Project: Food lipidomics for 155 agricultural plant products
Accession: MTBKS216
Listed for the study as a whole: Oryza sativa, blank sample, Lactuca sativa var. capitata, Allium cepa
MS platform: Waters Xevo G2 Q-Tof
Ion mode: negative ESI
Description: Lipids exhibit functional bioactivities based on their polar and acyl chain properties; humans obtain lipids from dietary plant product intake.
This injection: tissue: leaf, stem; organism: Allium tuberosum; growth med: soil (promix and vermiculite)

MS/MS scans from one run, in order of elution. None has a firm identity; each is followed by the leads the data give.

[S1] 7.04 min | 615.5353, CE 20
125.0261 [2]
126.0337 [1]
272.7625 [1]
495.2640 [1]
506.5413 [1]
529.5442 [1]
530.5413 [1]
531.5173 [4] = C36H67O2- loss of C4H4O2
532.5260 [1]
569.5432 [1]
571.5430 [19] = C39H71O2- loss of CO2
571.7683 [1]
572.5508 [9]
573.5522 [1]
615.5367 [100] = C40H71O4- (precursor)
-> Likely formula C40H72O4 ([M-H]-, ion C40H71O4-).
Ranked candidates for C40H72O4 [M-H]-: CCCCCCCCCCCCCCCCCCCCCCCCCCCCCCCCCC(=O)c1c(O)cc(O)cc1O (in silico), p=0.13 | none of these, p=0.87

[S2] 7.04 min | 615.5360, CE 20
125.0224 [2]
509.9314 [1]
529.5282 [1]
531.5018 [2]
532.5077 [1]
532.5327 [1]
571.5421 [21] = C39H71O2- loss of CO2
571.6144 [1]
572.5450 [7]
572.5768 [3]
573.5364 [1]
597.5061 [1]
615.5354 [100] = C40H71O4- (precursor)
-> Ion formula probably C40H71O4-. A better scan would help confirm this.
Ranked candidates for C40H72O4 [M-H]-: 2,3-bis(octadec-1-enyl)but-2-enedioic acid, CCCCCCCCCCCCCCCCC=CC(C(=O)O)=C(C=CCCCCCCCCCCCCCCCC)C(=O)O, p=0.11 | CC(CCCC(C)C1CCC(CCCC(C)CC(=O)O)C1)CCC(C)CCCC(C)C1CCC(C2CCC(CC(=O)O)C2)C1, p=0.04 | none of these, p=0.85

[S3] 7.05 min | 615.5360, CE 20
125.0296 [1]
150.9967 [1]
505.5235 [1]
530.5505 [2]
531.5031 [1]
531.5480 [1] = C37H71O- loss of C3O3
552.4482 [1]
571.5439 [17] = C39H71O2- loss of CO2
571.8508 [1]
572.5613 [6]
573.5631 [2]
597.5292 [1] = C40H69O3- loss of H2O
615.5360 [100] = C40H71O4- (precursor)
-> Ion formula probably C40H71O4-. A better scan would help confirm this.
Ranked candidates for C40H72O4 [M-H]-: CC(CCCC(C)C1CCC(CCCC(C)CC(=O)O)C1)CCC(C)CCCC(C)C1CCC(C2CCC(CC(=O)O)C2)C1, p=0.17 | 2,3-bis(octadec-1-enyl)but-2-enedioic acid, CCCCCCCCCCCCCCCCC=CC(C(=O)O)=C(C=CCCCCCCCCCCCCCCCC)C(=O)O, p=0.04 | 2,3-bis[(Z)-octadec-9-enyl]but-2-enedioic acid, CCCCCCCCC=CCCCCCCCCC(C(=O)O)=C(CCCCCCCCC=CCCCCCCCC)C(=O)O, p=0.03 | none of these, p=0.76

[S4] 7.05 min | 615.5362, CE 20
125.0305 [1]
151.0014 [1]
507.5180 [1]
529.5239 [1]
530.5402 [1]
531.5120 [3] = C36H67O2- loss of C4H4O2
566.1422 [1]
571.5462 [20] = C39H71O2- loss of CO2
572.0128 [1]
572.4628 [1]
572.5475 [7]
572.6857 [3]
573.5538 [1]
574.5614 [1]
598.5392 [1]
609.7849 [1]
615.5389 [100] = C40H71O4- (precursor)
-> Likely formula C40H72O4 ([M-H]-, ion C40H71O4-).
Ranked candidates for C40H72O4 [M-H]-: CCCCCCCCCCCCCCCCCCCCCCCCCCCCCCCCCC(=O)c1c(O)cc(O)cc1O (in silico), p=0.13 | none of these, p=0.87

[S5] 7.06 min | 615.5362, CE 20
125.0210 [1]
151.0043 [1]
489.5525 [1]
505.5307 [1]
529.5399 [2] = C37H69O- loss of C3H2O3
530.5246 [1]
531.5278 [3]
531.9945 [1]
532.5178 [1]
532.5455 [1]
570.5886 [1]
571.5434 [19] = C39H71O2- loss of CO2
572.5485 [7]
573.5413 [2]
599.5431 [1]
605.6672 [1]
615.5351 [100] = C40H71O4- (precursor)
-> Ion formula probably C40H71O4-. A better scan would help confirm this.
Ranked candidates for C40H72O4 [M-H]-: 2,3-bis(octadec-1-enyl)but-2-enedioic acid, CCCCCCCCCCCCCCCCC=CC(C(=O)O)=C(C=CCCCCCCCCCCCCCCCC)C(=O)O, p=0.11 | CC(CCCC(C)C1CCC(CCCC(C)CC(=O)O)C1)CCC(C)CCCC(C)C1CCC(C2CCC(CC(=O)O)C2)C1, p=0.04 | none of these, p=0.85

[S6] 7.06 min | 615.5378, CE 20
125.0226 [2]
151.0112 [2]
281.7749 [1]
389.3441 [1]
463.3250 [1]
507.5251 [1]
530.5363 [1]
531.4725 [1]
531.5176 [3] = C36H67O2- loss of C4H4O2
531.5458 [2]
532.0699 [1]
532.5310 [3]
547.5276 [1]
562.0977 [2]
571.5111 [5] = C38H67O3- loss of C2H4O
571.5500 [24] = C39H71O2- loss of CO2
572.5443 [6]
572.5705 [7]
573.5463 [2]
602.6660 [1]
613.2399 [1]
615.5381 [100] = C40H71O4- (precursor)
-> Ion formula probably C40H71O4-.
Ranked candidates for C40H72O4 [M-H]-: 2,3-bis(octadec-1-enyl)but-2-enedioic acid, CCCCCCCCCCCCCCCCC=CC(C(=O)O)=C(C=CCCCCCCCCCCCCCCCC)C(=O)O, p=0.04 | CC(CCCC(C)C1CCC(CCCC(C)CC(=O)O)C1)CCC(C)CCCC(C)C1CCC(C2CCC(CC(=O)O)C2)C1, p=0.04 | 2,3-bis[(Z)-octadec-9-enyl]but-2-enedioic acid, CCCCCCCCC=CCCCCCCCCC(C(=O)O)=C(CCCCCCCCC=CCCCCCCCC)C(=O)O, p=0.04 | none of these, p=0.88

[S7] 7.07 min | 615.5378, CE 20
125.0267 [1]
132.0587 [1]
402.7867 [1]
489.5157 [1]
509.5237 [1]
511.5085 [1] = C33H67O3-
529.5353 [2] = C37H69O- loss of C3H2O3
531.5176 [5] = C36H67O2- loss of C4H4O2
571.5454 [18] = C39H71O2- loss of CO2
572.5428 [6]
572.5695 [9]
573.5579 [4]
573.6044 [1]
597.5277 [1]
601.6155 [1]
613.3728 [1]
615.5381 [100] = C40H71O4- (precursor)
-> Ion formula probably C40H71O4-. A better scan would help confirm this.
Ranked candidates for C40H72O4 [M-H]-: 2,3-bis(octadec-1-enyl)but-2-enedioic acid, CCCCCCCCCCCCCCCCC=CC(C(=O)O)=C(C=CCCCCCCCCCCCCCCCC)C(=O)O, p=0.11 | CC(CCCC(C)C1CCC(CCCC(C)CC(=O)O)C1)CCC(C)CCCC(C)C1CCC(C2CCC(CC(=O)O)C2)C1, p=0.04 | none of these, p=0.85

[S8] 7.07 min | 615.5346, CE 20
122.0384 [1]
125.0252 [3] = C6H5O3-
132.9394 [1]
275.9829 [1]
393.7574 [1]
396.3048 [1]
398.6678 [1]
400.8750 [1]
480.4872 [1]
503.5006 [1]
505.5545 [1]
529.5666 [1]
530.5287 [1]
531.5176 [2] = C36H67O2- loss of C4H4O2
571.5464 [21] = C39H71O2- loss of CO2
571.6058 [1]
572.5448 [12]
573.5374 [1]
610.8022 [1]
615.5311 [100] = C40H71O4- (precursor)
-> Ion formula probably C40H71O4-. A better scan would help confirm this.
Ranked candidates for C40H72O4 [M-H]-: 2,3-bis(octadec-1-enyl)but-2-enedioic acid, CCCCCCCCCCCCCCCCC=CC(C(=O)O)=C(C=CCCCCCCCCCCCCCCCC)C(=O)O, p=0.11 | CC(CCCC(C)C1CCC(CCCC(C)CC(=O)O)C1)CCC(C)CCCC(C)C1CCC(C2CCC(CC(=O)O)C2)C1, p=0.04 | none of these, p=0.85

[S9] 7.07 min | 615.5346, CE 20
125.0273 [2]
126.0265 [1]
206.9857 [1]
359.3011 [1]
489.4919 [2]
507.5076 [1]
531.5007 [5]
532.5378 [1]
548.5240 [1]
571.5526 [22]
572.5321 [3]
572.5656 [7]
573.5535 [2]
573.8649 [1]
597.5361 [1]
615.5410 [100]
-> Ion formula probably C40H71O4-. A better scan would help confirm this.

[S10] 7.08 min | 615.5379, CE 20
122.0349 [1]
130.1704 [1]
151.0008 [1]
152.0078 [1]
162.0307 [1]
165.2139 [1]
492.5030 [3]
505.5395 [1]
529.5182 [1]
530.5412 [2]
531.5249 [2]
532.5478 [1]
535.9798 [1]
571.5461 [23] = C39H71O2- loss of CO2
571.6099 [1]
572.5487 [11]
573.5299 [1] = C38H69O3- loss of C2H2O
573.5679 [1]
574.5678 [2]
597.5208 [4] = C40H69O3- loss of H2O
598.4996 [1]
615.5354 [100] = C40H71O4- (precursor)
-> Likely formula C40H72O4 ([M-H]-, ion C40H71O4-).
Ranked candidates for C40H72O4 [M-H]-: CC(CCCC(C)C1CCC(CCCC(C)CC(=O)O)C1)CCC(C)CCCC(C)C1CCC(C2CCC(CC(=O)O)C2)C1, p=0.23 | 2,3-bis(octadec-1-enyl)but-2-enedioic acid, CCCCCCCCCCCCCCCCC=CC(C(=O)O)=C(C=CCCCCCCCCCCCCCCCC)C(=O)O, p=0.06 | 2,3-bis[(Z)-octadec-9-enyl]but-2-enedioic acid, CCCCCCCCC=CCCCCCCCCC(C(=O)O)=C(CCCCCCCCC=CCCCCCCCC)C(=O)O, p=0.04 | none of these, p=0.67

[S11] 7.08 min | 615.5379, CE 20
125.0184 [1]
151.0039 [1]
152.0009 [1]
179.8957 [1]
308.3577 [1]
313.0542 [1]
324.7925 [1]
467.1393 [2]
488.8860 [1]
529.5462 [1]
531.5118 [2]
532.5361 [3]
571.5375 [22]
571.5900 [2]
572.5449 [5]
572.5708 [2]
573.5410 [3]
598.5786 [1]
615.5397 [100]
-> Ion formula probably C40H71O4-. A better scan would help confirm this.

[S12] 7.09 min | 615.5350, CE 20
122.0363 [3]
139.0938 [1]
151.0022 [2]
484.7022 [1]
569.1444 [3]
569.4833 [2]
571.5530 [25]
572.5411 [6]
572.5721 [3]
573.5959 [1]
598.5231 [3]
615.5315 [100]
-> Ion formula probably C40H71O4-. A better scan would help confirm this.

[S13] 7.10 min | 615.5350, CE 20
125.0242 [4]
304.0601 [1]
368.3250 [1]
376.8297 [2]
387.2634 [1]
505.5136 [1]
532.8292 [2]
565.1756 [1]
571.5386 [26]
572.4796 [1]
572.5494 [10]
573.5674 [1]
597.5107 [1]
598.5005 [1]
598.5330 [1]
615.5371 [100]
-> Ion formula probably C40H71O4-. A better scan would help confirm this.
